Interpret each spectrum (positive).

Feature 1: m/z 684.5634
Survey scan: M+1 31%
ABUNDANT, > 20 %: 87.0859; 89.0597; 91.9524; 133.0859; 165.0914 [C10H13O2+]; 209.0453; 231.0836; 265.1797 [C16H25O3+]; 373.2834
Result: Best ion formula, uncertain: C36H78NO10+. It comes off at 450 s. Energy setting: 35.

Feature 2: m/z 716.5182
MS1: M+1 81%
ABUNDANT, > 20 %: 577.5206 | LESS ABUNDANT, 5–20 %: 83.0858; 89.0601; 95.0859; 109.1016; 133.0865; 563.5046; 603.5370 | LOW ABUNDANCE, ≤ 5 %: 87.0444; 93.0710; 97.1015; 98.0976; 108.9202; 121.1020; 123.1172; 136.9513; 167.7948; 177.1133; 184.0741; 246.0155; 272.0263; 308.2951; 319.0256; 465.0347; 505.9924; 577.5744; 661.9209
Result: Low-mass fragments fit 109.1016 C8H13+, 95.0859 C7H11+, 89.0601 C4H9O2+, 83.0858 C6H11+. It comes off at 452 s. Energy setting: 35.

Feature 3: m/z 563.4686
ABUNDANT, > 20 %: 73.0284 [C3H5O2+]; 89.0597; 133.0861; 177.1125; 209.1176 [C12H17O3+]; 237.1126 [C13H17O4+] | LESS ABUNDANT, 5–20 %: 85.1012 [C6H13+]; 87.0441 [C4H7O2+]; 111.0442 [C6H7O2+]; 117.0910 [C6H13O2+]; 153.0550 [C8H9O3+]; 181.0498 [C9H9O4+]; 181.1227 [C11H17O2+]; 191.1071 [C12H15O2+]; 199.1265; 221.1389; 265.1804 [C16H25O3+]; 293.1753 [C17H25O4+]; 507.4062 [C31H55O5+ (C4H8 lost)]; 518.4665 | LOW ABUNDANCE, ≤ 5 %: 73.0647 [C4H9O+]; 80.0545; 134.0893; 155.0988; 193.0866; 219.1017 [C13H15O3+]; 316.2179; 367.1288; 545.5062; 560.7484
Result: C35H63O5+; most likely C35H62O5 as [M+H]+. No structure assigned. This scan alone may not settle the call. The spectrum may be mixed. It comes off at 454 s. Energy setting: 35.

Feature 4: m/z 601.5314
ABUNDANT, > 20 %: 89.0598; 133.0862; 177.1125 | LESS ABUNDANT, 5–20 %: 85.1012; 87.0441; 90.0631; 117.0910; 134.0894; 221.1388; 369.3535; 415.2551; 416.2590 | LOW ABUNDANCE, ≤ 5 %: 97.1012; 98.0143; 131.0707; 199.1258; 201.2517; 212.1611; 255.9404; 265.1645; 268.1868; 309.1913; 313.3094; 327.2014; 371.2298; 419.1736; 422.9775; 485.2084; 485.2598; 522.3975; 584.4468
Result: Low-mass fragments fit 117.0910 C6H13O2+, 89.0598 C4H9O2+, 87.0441 C4H7O2+, 85.1012 C6H13+. Possible markers: 89.0598 (polyethylene glycol unit). The spectrum may be mixed. It comes off at 451 s. Energy setting: 35.

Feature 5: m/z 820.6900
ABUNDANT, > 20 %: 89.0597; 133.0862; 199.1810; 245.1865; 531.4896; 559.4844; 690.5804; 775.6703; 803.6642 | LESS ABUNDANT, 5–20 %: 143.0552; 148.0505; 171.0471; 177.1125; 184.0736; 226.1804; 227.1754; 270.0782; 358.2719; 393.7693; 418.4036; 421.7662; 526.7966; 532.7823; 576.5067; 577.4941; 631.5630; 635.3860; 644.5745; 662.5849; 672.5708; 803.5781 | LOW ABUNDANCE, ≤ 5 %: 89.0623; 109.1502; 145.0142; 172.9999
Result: Mass differences fit NH3 to 803.6642. Low-mass fragments fit 89.0597 C4H9O2+. Possible markers: 89.0597 (polyethylene glycol unit). The spectrum may be mixed. It comes off at 449 s. Energy setting: 35.

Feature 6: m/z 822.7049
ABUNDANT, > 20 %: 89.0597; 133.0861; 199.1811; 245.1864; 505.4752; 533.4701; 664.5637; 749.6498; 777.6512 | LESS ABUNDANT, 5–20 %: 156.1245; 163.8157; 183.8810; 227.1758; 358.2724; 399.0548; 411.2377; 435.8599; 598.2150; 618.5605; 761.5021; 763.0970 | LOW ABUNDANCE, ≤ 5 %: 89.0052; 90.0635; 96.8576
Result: Low-mass fragments fit 156.1245 C6H14N5+, 89.0597 C4H9O2+. Possible markers: 89.0597 (polyethylene glycol unit). The spectrum may be mixed. It comes off at 452 s. Energy setting: 35.

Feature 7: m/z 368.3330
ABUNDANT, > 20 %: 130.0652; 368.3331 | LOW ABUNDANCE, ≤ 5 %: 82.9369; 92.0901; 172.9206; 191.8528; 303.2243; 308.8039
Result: Low-mass fragments fit 130.0652 C9H8N+. Possible markers: 130.0652 (indole methylene). Tentative formulas, best first: C26H42N+ 0.25. It comes off at 452 s. Energy setting: 35.

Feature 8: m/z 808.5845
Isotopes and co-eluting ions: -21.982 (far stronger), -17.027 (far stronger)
ABUNDANT, > 20 %: 146.9819 [C2H5NaO4P+]; 184.0738; 625.5181; 749.5096 [C41H75NaO8P+ (C3H9N lost)]; 808.5848 [precursor] | LESS ABUNDANT, 5–20 %: 95.0856 [C7H11+]; 135.1172 [C10H15+]; 165.0917 [C10H13O2+]; 177.2138; 269.1385 [C14H21O5+]; 603.5381 [C42H69NO+•]; 619.5684 [C40H75O4+] | LOW ABUNDANCE, ≤ 5 %: 88.9044; 100.0617; 102.0724; 109.1122; 154.0270
Result: Best ion formula, uncertain: C44H84NNaO8P+. Class: Glycerophospholipids. It comes off at 453 s. Energy setting: 35.

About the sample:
Organism: Homo sapiens
MS platform: Obitrap ID-X Tribrid
Study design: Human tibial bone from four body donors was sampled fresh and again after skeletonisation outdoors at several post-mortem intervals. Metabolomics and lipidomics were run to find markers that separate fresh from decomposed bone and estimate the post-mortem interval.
This injection: clinical group: deceased body donor; time: 219 days post-mortem; material: tibial bone; method: reversed-phase C18, positive ESI, lipidomics; decomposition stage: Skeletonised
Project: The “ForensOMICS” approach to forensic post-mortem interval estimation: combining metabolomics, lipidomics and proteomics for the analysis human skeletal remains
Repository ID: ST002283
